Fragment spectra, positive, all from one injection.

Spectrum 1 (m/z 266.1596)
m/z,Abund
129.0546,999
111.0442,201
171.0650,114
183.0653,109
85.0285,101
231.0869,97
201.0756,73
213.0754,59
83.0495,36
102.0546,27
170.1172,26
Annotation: Likely formula C11H20O6 ([M+NH4]+, ion C11H24NO6+). Confidence 0.75. Observed at 113 s.
Peak formulas, by exact mass: 85.0285 C4H5O2+ | 111.0442 C6H7O2+ | 129.0546 C6H9O3+ | 171.0650 C8H11O4+

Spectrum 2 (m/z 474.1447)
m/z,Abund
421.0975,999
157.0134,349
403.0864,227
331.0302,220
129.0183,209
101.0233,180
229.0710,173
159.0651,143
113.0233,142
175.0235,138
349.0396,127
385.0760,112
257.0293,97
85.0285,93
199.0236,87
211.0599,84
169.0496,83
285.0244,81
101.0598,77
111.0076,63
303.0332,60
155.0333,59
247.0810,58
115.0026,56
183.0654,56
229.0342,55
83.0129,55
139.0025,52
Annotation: Likely formula C16H24O15 ([M+NH4]+, ion C16H28NO15+). Confidence 0.86. Observed at 114 s.
Peak formulas, by exact mass: 83.0129 C4H3O2+ | 85.0285 C4H5O2+ | 101.0233 C4H5O3+ | 101.0598 C5H9O2+ | 111.0076 C5H3O3+ | 113.0233 C5H5O3+ | 115.0026 C4H3O4+ | 129.0183 C5H5O4+ | 155.0333 C7H7O4+ | 157.0134 C6H5O5+ | 159.0651 C7H11O4+ | 169.0496 C8H9O4+ | 175.0235 C6H7O6+ | 183.0654 C9H11O4+ | 199.0236 C8H7O6+ | 211.0599 C10H11O5+ | 229.0342 C9H9O7+ | 229.0710 C10H13O6+ | 247.0810 C10H15O7+ | 257.0293 C10H9O8+ | 385.0760 C16H17O11+ | 403.0864 C16H19O12+ | 421.0975 C16H21O13+

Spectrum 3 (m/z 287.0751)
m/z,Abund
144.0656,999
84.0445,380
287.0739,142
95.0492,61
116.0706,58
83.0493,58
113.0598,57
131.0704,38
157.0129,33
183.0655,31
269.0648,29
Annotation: Fragments with one fitting formula: 144.0656 C6H10NO3+, 116.0706 C5H10NO2+, 113.0598 C6H9O2+, 95.0492 C6H7O+, 84.0445 C4H6NO+, 83.0493 C5H7O+. Formula candidates: C11H12N4NaO4+ (100% of fragment height). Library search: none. Observed at 117 s.

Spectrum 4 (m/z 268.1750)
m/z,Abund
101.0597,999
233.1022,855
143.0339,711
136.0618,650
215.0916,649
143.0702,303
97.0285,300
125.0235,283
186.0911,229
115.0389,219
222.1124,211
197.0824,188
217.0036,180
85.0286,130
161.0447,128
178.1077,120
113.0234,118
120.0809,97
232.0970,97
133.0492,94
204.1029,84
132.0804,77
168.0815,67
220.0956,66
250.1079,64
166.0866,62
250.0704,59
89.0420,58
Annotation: Fragments with one fitting formula: 136.0618 C5H6N5+, 120.0809 C8H10N+. Formula: undetermined. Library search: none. Observed at 123 s.

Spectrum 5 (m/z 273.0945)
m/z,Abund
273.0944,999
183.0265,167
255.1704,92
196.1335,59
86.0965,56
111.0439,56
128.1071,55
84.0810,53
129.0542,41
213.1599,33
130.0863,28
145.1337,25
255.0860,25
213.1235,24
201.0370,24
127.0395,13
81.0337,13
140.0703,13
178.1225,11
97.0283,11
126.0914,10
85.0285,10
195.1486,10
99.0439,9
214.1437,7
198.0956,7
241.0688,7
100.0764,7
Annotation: Fragments with one fitting formula: 126.0914 C7H12NO+, 86.0965 C5H12N+, 85.0285 C4H5O2+, 84.0810 C5H10N+, 81.0337 C5H5O+. Formula: undetermined. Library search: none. Observed at 127 s.

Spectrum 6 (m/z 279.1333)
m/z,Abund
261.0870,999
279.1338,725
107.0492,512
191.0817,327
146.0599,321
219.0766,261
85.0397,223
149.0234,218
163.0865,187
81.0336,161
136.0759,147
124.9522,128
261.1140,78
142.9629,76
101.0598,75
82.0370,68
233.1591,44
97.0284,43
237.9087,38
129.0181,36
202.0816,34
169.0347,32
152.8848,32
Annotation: Fragments with one fitting formula: 136.0759 C8H10NO+, 107.0492 C7H7O+, 101.0598 C5H9O2+, 85.0397 C3H5N2O+, 81.0336 C5H5O+. Formula: undetermined. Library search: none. Observed at 142 s.

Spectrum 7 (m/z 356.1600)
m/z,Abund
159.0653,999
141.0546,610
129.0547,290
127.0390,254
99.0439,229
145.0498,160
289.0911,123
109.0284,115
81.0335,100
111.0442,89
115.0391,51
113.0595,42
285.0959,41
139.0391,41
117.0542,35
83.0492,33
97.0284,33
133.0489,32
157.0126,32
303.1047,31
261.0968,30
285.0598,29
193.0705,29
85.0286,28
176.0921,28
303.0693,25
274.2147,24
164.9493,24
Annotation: Fragments with one fitting formula: 129.0547 C6H9O3+, 127.0390 C6H7O3+, 115.0391 C5H7O3+, 111.0442 C6H7O2+, 81.0335 C5H5O+. Formula: undetermined. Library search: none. Observed at 142 s.

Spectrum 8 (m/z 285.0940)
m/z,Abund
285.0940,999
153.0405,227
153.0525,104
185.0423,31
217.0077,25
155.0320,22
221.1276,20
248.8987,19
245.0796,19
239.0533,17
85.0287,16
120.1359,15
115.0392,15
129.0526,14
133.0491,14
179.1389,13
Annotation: Best ion formula, uncertain: C11H18NaO7+. Observed at 147 s.

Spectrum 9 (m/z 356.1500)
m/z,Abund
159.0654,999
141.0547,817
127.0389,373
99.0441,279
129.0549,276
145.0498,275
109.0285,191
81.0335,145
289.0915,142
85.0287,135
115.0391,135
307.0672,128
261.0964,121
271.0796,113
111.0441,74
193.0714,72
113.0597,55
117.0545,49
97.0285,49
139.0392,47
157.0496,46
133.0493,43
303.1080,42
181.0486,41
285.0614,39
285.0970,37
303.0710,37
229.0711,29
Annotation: Formula candidates: C20H22NO5+ (80% of fragment height). Top candidate: [M+H]+ of C20H21NO5. If C20H22NO5+: peaks explained: 159.0654 C7H11O4+, 157.0496 C7H9O4+, 145.0498 C6H9O4+, 141.0547 C7H9O3+, 139.0392 C7H7O3+, 133.0493 C5H9O4+, 129.0549 C6H9O3+, 127.0389 C6H7O3+, 117.0545 C5H9O3+, 115.0391 C5H7O3+, 113.0597 C6H9O2+, 111.0441 C6H7O2+, 109.0285 C6H5O2+, 99.0441 C5H7O2+, 97.0285 C5H5O2+, 85.0287 C4H5O2+, 81.0335 C5H5O+. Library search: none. Observed at 150 s.

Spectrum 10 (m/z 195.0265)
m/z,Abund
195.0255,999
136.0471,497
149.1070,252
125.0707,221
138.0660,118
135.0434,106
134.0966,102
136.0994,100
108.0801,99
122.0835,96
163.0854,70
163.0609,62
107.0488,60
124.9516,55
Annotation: Ion formula C7H8NaO5+; adduct and structure open. This ion alone may not settle the call. Observed at 154 s.

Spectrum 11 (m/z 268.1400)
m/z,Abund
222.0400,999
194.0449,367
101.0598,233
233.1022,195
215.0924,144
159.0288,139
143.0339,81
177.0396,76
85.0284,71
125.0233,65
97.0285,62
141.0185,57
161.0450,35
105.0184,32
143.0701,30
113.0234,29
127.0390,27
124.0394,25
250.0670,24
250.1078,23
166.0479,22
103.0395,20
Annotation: Best ion formula, uncertain: C10H22NO7+. This ion alone may not settle the call. Some main peaks are unassigned, so the spectrum may be mixed. Observed at 154 s.

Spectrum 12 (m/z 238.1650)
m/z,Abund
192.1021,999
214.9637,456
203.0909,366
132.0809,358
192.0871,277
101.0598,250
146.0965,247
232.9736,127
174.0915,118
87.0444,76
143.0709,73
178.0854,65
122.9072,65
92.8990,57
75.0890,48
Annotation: Formula: undetermined. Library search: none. Observed at 157 s.

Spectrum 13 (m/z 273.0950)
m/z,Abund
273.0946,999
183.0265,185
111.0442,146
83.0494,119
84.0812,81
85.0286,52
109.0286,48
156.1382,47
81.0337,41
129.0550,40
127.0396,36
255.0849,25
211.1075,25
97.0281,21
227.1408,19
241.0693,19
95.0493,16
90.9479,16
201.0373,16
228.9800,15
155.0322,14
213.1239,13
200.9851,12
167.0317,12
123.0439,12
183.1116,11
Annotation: Mass differences fit H2O to 255.0849, CH4O to 241.0693. Fragments with one fitting formula: 129.0550 C6H9O3+, 111.0442 C6H7O2+, 109.0286 C6H5O2+, 95.0493 C6H7O+, 85.0286 C4H5O2+, 84.0812 C5H10N+, 83.0494 C5H7O+, 81.0337 C5H5O+. Formula: undetermined. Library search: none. Observed at 158 s.

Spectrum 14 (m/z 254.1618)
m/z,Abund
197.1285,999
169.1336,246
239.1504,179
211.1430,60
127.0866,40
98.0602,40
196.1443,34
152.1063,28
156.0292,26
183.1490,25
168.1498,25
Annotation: [M+H]+ of C11H19N5O2; a weak lead is Verpacamide A, NC(N)=NCCCC1NC(=O)C2CCCN2C1=O or something close to it. Likely class: Carboxylic acids and derivatives. This scan alone may not settle the call. Confidence 0.51. Observed at 162 s.
Peak formulas, by exact mass: 169.1336 C9H17N2O+ | 197.1285 C10H17N2O2+
Structure candidates for C11H19N5O2 [M+H]+, most likely first: 0.51 Verpacamide A, NC(N)=NCCCC1NC(=O)C2CCCN2C1=O | 0.49 not listed

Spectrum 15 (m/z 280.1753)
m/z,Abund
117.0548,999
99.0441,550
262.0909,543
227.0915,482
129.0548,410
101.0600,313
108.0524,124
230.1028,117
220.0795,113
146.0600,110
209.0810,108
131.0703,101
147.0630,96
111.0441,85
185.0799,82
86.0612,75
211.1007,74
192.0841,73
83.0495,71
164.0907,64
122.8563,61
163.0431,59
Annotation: Fragments with one fitting formula: 117.0548 C5H9O3+, 101.0600 C5H9O2+. Formula: undetermined. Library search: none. Observed at 162 s.

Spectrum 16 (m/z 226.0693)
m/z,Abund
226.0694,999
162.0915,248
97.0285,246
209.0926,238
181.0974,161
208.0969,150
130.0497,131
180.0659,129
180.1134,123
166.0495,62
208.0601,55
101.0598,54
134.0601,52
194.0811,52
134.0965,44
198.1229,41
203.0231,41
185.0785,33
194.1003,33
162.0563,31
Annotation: Ion formula C8H13NNaO5+; adduct and structure open. This ion alone may not settle the call. Observed at 164 s.

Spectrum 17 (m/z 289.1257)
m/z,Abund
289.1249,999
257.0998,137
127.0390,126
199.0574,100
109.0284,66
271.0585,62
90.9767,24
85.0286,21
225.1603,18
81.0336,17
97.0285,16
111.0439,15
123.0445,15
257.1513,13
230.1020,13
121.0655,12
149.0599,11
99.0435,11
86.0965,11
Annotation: Mass differences fit CH4O to 257.0998. Fragments with one fitting formula: 123.0445 C7H7O2+, 121.0655 C8H9O+, 97.0285 C5H5O2+, 86.0965 C5H12N+, 85.0286 C4H5O2+, 81.0336 C5H5O+. Formula candidates: C11H22NaO7+ (72% of fragment height). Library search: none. Observed at 164 s.

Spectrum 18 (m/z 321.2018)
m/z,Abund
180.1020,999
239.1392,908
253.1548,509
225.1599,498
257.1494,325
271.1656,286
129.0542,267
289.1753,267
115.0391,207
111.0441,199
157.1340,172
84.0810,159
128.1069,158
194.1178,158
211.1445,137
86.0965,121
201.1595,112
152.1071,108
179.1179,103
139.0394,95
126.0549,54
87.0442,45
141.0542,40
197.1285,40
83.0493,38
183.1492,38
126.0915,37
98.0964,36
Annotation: Best ion formula, uncertain: C14H29N2O6+. This spectrum alone may not be enough to confirm it. Confidence 0.66. Observed at 177 s.
Peak formulas, by exact mass: 84.0810 C5H10N+ | 86.0965 C5H12N+ | 87.0442 C4H7O2+ | 111.0441 C6H7O2+ | 115.0391 C5H7O3+ | 126.0549 C6H8NO2+ | 128.1069 C7H14NO+ | 129.0542 C6H9O3+ | 139.0394 C7H7O3+ | 141.0542 C7H9O3+ | 152.1071 C9H14NO+ | 157.1340 C8H17N2O+ | 194.1178 C11H16NO2+ | 201.1595 C10H21N2O2+ | 211.1445 C11H19N2O2+ | 225.1599 C12H21N2O2+ | 239.1392 C12H19N2O3+ | 253.1548 C13H21N2O3+ | 257.1494 C12H21N2O4+ | 271.1656 C13H23N2O4+ | 289.1753 C13H25N2O5+

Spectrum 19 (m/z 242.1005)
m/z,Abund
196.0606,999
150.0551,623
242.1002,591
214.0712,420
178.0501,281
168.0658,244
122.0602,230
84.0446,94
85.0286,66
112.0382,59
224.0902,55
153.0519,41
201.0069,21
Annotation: Best ion formula, uncertain: C9H17NNaO5+. Some main peaks are unassigned, so the spectrum may be mixed. Observed at 183 s.

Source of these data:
Organism: Serratia plymuthica
Instrument: Q-Exactive
Preparation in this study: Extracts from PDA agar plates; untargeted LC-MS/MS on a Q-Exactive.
This injection: medium: PDA agar; treatment: monoculture
Study: Fusarium - Serratia Interaction
